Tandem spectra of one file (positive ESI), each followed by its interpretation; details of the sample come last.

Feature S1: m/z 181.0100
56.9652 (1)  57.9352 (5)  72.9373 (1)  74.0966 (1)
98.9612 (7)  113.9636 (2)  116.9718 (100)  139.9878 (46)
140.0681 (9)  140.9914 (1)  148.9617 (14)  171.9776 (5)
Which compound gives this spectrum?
Reads as inorganic or metal-containing ion. RT 513 s.

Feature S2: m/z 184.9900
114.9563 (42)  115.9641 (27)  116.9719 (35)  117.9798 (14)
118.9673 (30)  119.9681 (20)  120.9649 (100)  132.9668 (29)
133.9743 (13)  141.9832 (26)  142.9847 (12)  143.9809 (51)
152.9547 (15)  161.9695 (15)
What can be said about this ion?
Reads as inorganic or metal-containing ion. RT 518 s.

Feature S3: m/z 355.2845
57.0704 (100)[C4H9+]  67.0546 (16)[C5H7+]  69.0702 (4)  71.0858 (42)[C5H11+]
81.0700 (26)[C6H9+]  83.0856 (5)[C6H11+]  85.1012 (23)[C6H13+]  95.0855 (33)[C7H11+]
99.0804 (7)[C6H11O+]  109.1012 (18)[C8H13+]  127.1117 (41)[C8H15O+]  137.1324 (5)[C10H17+]
155.1430 (24)[C10H19O+]  355.2845 (40)[C21H39O4+ (precursor)]
Which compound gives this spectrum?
The ion is C21H39O4+. RT 516 s.

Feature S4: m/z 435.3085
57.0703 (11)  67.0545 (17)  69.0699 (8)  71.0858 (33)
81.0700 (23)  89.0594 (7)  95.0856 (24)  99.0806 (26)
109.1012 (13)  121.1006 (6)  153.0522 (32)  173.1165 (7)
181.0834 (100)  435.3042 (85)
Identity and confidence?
Small ions: 121.1006 C9H13+, 109.1012 C8H13+, 99.0806 C6H11O+, 95.0856 C7H11+, 89.0594 C4H9O2+, 81.0700 C6H9+, 71.0858 C5H11+, 69.0699 C5H9+, 67.0545 C5H7+, 57.0703 C4H9+. Ranked ion formulas (unconfirmed): C24H44NaO5+ (score 0.13, explains 93%). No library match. RT 511 s.

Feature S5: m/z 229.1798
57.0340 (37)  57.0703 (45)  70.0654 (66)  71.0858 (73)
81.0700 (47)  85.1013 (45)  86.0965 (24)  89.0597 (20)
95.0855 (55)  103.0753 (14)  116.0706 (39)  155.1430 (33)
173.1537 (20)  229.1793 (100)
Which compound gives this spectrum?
Small ions: 173.1537 C10H21O2+, 155.1430 C10H19O+, 103.0753 C5H11O2+, 95.0855 C7H11+, 89.0597 C4H9O2+, 85.1013 C6H13+, 81.0700 C6H9+, 71.0858 C5H11+, 57.0703 C4H9+, 57.0340 C3H5O+. No confident formula. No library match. RT 520 s.

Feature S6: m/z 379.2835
67.0546 (61)[C5H7+]  69.0703 (21)[C5H9+]  81.0700 (87)[C6H9+]  83.0856 (19)[C6H11+]
93.0700 (22)[C7H9+]  95.0856 (88)[C7H11+]  109.1012 (43)[C8H13+]  121.1011 (25)[C9H13+]
123.1167 (21)[C9H15+]  184.0733 (18)[C9H12O4+•]  263.2379 (18)[C18H31O+]  338.1696 (20)
339.1629 (21)  379.2838 (100)[C23H39O4+ (precursor)]
What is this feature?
Ion formula probably C23H39O4+. RT 516 s.

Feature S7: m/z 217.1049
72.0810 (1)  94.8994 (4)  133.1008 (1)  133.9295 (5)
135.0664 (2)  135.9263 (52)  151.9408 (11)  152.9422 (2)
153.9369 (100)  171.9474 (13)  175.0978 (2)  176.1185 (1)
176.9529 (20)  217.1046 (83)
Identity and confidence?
Reads as inorganic or metal-containing ion. This scan alone may not settle the call. RT 515 s.

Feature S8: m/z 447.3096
71.0494 (46)[C4H7O+]  81.0700 (29)[C6H9+]  95.0855 (26)[C7H11+]  119.0857 (30)[C9H11+]
121.1013 (26)[C9H13+]  135.1167 (25)[C10H15+]  145.0860 (100)[C7H13O3+]  145.1010 (27)[C11H13+]
147.1166 (22)[C11H15+]  175.1483 (24)[C13H19+]  187.1483 (30)[C14H19+]  201.1636 (41)[C15H21+]
267.2100 (51)[C20H27+]  285.2212 (65)[C20H29O+]
What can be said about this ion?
Ion formula probably C27H43O5+. RT 518 s.

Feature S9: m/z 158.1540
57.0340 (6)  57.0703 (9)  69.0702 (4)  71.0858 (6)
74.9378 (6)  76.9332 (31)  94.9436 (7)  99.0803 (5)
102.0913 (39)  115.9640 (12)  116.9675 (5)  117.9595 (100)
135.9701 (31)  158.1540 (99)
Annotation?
Ion formula probably C9H20NO+. RT 512 s.

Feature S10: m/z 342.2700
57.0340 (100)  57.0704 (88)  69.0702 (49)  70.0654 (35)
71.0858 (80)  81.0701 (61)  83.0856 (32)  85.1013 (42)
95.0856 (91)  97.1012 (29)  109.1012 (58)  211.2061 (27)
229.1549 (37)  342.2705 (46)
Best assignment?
Small ions: 109.1012 C8H13+, 97.1012 C7H13+, 95.0856 C7H11+, 85.1013 C6H13+, 83.0856 C6H11+, 81.0701 C6H9+, 71.0858 C5H11+, 70.0654 C4H8N+, 69.0702 C5H9+, 57.0704 C4H9+, 57.0340 C3H5O+. No confident formula. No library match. RT 512 s.

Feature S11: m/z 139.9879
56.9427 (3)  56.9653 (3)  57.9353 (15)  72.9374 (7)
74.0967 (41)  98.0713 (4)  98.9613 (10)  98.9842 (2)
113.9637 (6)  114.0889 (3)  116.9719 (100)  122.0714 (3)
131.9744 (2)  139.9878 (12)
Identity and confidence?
Reads as inorganic or metal-containing ion. This scan alone may not settle the call. RT 520 s.

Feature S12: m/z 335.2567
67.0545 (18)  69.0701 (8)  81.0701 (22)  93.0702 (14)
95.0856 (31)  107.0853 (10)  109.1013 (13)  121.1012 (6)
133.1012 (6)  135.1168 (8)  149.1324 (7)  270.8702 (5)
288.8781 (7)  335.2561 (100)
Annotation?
Small ions: 149.1324 C11H17+, 135.1168 C10H15+, 133.1012 C10H13+, 121.1012 C9H13+, 109.1013 C8H13+, 107.0853 C8H11+, 95.0856 C7H11+, 93.0702 C7H9+, 81.0701 C6H9+, 69.0701 C5H9+, 67.0545 C5H7+. Ranked ion formulas (unconfirmed): C21H35O3+ (score 0.39, explains 91%). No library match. RT 520 s.

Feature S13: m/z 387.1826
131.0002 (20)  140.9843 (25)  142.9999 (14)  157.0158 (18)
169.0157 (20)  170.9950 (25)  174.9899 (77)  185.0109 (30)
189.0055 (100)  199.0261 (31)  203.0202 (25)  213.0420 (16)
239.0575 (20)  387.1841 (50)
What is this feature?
Reads as metal adduct ion. RT 511 s.

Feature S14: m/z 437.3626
57.0704 (46)[C4H9+]  67.0546 (30)[C5H7+]  69.0702 (39)[C5H9+]  71.0858 (100)[C5H11+]
81.0700 (50)[C6H9+]  83.0857 (39)[C6H11+]  95.0856 (50)[C7H11+]  97.1011 (26)[C7H13+]
99.0804 (81)[C6H11O+]  109.1011 (32)[C8H13+]  121.1012 (23)[C9H13+]  332.1807 (27)
333.1732 (40)  437.3623 (87)[C27H49O4+ (precursor)]
Which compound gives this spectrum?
Ion formula probably C27H49O4+. RT 522 s.

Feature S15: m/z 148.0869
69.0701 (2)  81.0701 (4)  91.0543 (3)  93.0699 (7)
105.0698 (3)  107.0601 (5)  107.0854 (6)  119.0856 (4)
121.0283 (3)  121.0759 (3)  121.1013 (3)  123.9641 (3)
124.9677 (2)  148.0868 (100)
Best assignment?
The ion is C8H10N3+. RT 513 s.

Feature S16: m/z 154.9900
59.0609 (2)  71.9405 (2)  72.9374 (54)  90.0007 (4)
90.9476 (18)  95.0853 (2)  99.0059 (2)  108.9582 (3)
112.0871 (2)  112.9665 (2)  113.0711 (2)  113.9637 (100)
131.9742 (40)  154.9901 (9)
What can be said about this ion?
Reads as inorganic or metal-containing ion. RT 517 s.

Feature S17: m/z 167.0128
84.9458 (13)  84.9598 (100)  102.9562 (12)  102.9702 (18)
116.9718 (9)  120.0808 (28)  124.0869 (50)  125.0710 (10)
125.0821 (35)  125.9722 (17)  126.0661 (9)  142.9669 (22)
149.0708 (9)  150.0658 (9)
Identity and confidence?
No confident formula. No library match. RT 521 s.

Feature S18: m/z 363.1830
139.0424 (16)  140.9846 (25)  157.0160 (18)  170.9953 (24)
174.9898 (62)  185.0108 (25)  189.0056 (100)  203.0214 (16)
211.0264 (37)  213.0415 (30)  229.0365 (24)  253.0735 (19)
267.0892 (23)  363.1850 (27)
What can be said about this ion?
Reads as metal adduct ion. RT 517 s.

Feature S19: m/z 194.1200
58.0656 (19)[C3H8N+]  71.9521 (4)  81.0699 (4)[C6H9+]  89.0597 (4)
95.0857 (3)[C7H11+]  107.0492 (3)[C7H7O+]  111.9683 (16)  111.9844 (4)
112.9666 (9)  129.9788 (7)  130.9771 (4)  135.0440 (56)[C8H7O2+]
148.9771 (7)  194.1172 (100)[C11H16NO2+ (precursor)]
Annotation?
C11H16NO2+; most likely C11H15NO2 as [M+H]+. No structure assigned. RT 518 s.

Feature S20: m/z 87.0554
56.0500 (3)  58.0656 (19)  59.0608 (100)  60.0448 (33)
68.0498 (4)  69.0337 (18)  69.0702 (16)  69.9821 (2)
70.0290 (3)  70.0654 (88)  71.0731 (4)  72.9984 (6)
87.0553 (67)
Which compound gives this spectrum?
C3H7N2O+; most likely C3H6N2O as [M+H]+. No structure assigned. RT 522 s.

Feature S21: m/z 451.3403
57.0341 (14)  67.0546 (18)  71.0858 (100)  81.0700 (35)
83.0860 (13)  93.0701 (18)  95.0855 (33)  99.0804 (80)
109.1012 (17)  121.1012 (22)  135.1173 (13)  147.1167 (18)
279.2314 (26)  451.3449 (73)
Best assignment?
Ranked ion formulas (unconfirmed): C27H47O5+ (score 0.56, explains 100%). Under C27H47O5+: fragment formulas: 279.2314 C18H31O2+, 147.1167 C11H15+, 135.1173 C10H15+, 121.1012 C9H13+, 109.1012 C8H13+, 99.0804 C6H11O+, 95.0855 C7H11+, 93.0701 C7H9+, 83.0860 C6H11+, 81.0700 C6H9+, 71.0858 C5H11+, 67.0546 C5H7+, 57.0341 C3H5O+. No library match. RT 514 s.

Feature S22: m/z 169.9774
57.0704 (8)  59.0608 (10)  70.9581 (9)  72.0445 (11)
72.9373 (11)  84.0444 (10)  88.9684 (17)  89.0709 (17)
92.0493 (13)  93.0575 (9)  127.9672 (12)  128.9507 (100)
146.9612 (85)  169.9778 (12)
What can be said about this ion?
Reads as inorganic or metal-containing ion. RT 515 s.

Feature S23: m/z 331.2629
67.0545 (20)[C5H7+]  81.0700 (33)[C6H9+]  93.0698 (16)[C7H9+]  95.0855 (32)[C7H11+]
107.0854 (14)[C8H11+]  109.1011 (23)[C8H13+]  119.0855 (19)[C9H11+]  121.1011 (23)[C9H13+]
133.1011 (23)[C10H13+]  135.1167 (18)[C10H15+]  147.1167 (18)[C11H15+]  161.1324 (21)[C12H17+]
175.1480 (17)[C13H19+]  331.2628 (100)[C22H35O2+ (precursor)]
Which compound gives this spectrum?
Tentatively the lipid FA 22:4;O (C22H36O3, [M+H-H2O]+). RT 510 s.

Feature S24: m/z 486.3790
57.0704 (25)[C4H9+]  71.0858 (43)[C5H11+]  81.0698 (11)[C6H9+]  95.0852 (13)[C7H11+]
99.0804 (49)[C6H11O+]  147.1166 (13)[C11H15+]  173.1173 (100)[C9H17O3+]  263.0465 (12)
279.2322 (12)[C18H31O2+]  319.1093 (19)  353.2690 (19)[C21H37O4+]  375.1721 (49)
431.2348 (6)  451.3410 (39)[C27H47O5+]
What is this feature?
Ion formula probably C27H52NO6+. The call may need more than this one scan. RT 514 s.

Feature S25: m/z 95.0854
53.0390 (3)[C4H5+]  53.9979 (14)  54.0343 (20)  55.0547 (20)[C4H7+]
65.0388 (3)  67.0546 (72)[C5H7+]  68.0498 (4)  68.0578 (1)
71.0293 (1)  91.0544 (1)  93.0699 (12)  95.0855 (100)[C7H11+ (precursor)]
Best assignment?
The ion is C7H11+. This scan alone may not settle the call. RT 511 s.
Chance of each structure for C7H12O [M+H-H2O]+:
- 2E,4Z-Heptadien-1-ol, CCC=CC=CCO (0.12)
- not listed (0.88)

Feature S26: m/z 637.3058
57.0704 (74)[C4H9+]  83.0493 (42)[C5H7O+]  91.0543 (8)[C7H7+]  141.0699 (8)[C11H9+]
147.1168 (63)[C11H15+]  159.0804 (7)[C11H11O+]  239.0468 (19)[C11H12O4P+]  337.0234 (100)[C11H15O8P2+]
393.0864 (40)[C15H23O8P2+]  469.1173 (17)[C21H27O8P2+]  525.1799 (44)[C25H35O8P2+]  581.2428 (75)[C29H43O8P2+]
582.2463 (12)  637.3053 (16)[C33H51O8P2+ (precursor)]
Identity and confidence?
Ion formula probably C33H51O8P2+. RT 521 s.
Chance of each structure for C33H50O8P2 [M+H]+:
- CC(C)(C)c1ccc(OP2(=O)OCC3(CO2)COP(=O)(Oc2ccc(C(C)(C)C)cc2C(C)(C)C)OC3)c(C(C)(C)C)c1 (0.49)
- not listed (0.51)

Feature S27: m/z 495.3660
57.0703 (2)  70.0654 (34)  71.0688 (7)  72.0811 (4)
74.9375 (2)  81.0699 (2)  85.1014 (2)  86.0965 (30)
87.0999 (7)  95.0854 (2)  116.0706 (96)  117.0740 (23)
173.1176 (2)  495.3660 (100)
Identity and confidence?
Small ions: 116.0706 C5H10NO2+, 86.0965 C5H12N+, 70.0654 C4H8N+. No confident formula. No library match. RT 522 s.

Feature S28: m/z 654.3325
57.0703 (75)[C4H9+]  83.0493 (29)[C5H7O+]  147.1168 (61)[C11H15+]  227.0460 (9)[C10H12O4P+]
239.0459 (18)[C11H12O4P+]  337.0232 (100)[C11H15O8P2+]  393.0855 (44)[C15H23O8P2+]  469.1163 (18)[C21H27O8P2+]
525.1808 (51)[C25H35O8P2+]  526.1809 (11)  581.2426 (99)[C29H43O8P2+]  582.2430 (16)
637.3050 (63)[C33H51O8P2+]  638.3110 (16)
Identity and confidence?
C33H54NO8P2+; most likely C33H50O8P2 as [M+NH4]+. No structure assigned. RT 521 s.
Chance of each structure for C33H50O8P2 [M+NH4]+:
- CC(C)(C)c1ccc(OP2(=O)OCC3(CO2)COP(=O)(Oc2ccc(C(C)(C)C)cc2C(C)(C)C)OC3)c(C(C)(C)C)c1 (0.51)
- not listed (0.49)

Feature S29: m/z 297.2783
57.0703 (65)[C4H9+]  69.0702 (86)[C5H9+]  71.0858 (75)[C5H11+]  81.0700 (96)[C6H9+]
83.0857 (86)[C6H11+]  93.0698 (45)[C7H9+]  95.0855 (95)[C7H11+]  97.1012 (77)[C7H13+]
107.0856 (45)[C8H11+]  109.1011 (55)[C8H13+]  121.1013 (65)[C9H13+]  135.1168 (100)[C10H15+]
149.1325 (54)[C11H17+]  247.2417 (67)[C18H31+]
What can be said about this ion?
Tentatively the lipid FA 18:1 methyl ester (C19H36O2, [M+H]+). RT 512 s.

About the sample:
Source given for the study: food fermentation metagenome
Acquired on: Q Exactive
Preparation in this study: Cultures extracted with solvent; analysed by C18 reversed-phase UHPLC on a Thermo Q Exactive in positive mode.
Method: C18 RP-UHPLC positive, Q Exactive
Study: cheese cultures - Jan 2018
Tags: cheese, bacteria, fungi, untargeted
MassIVE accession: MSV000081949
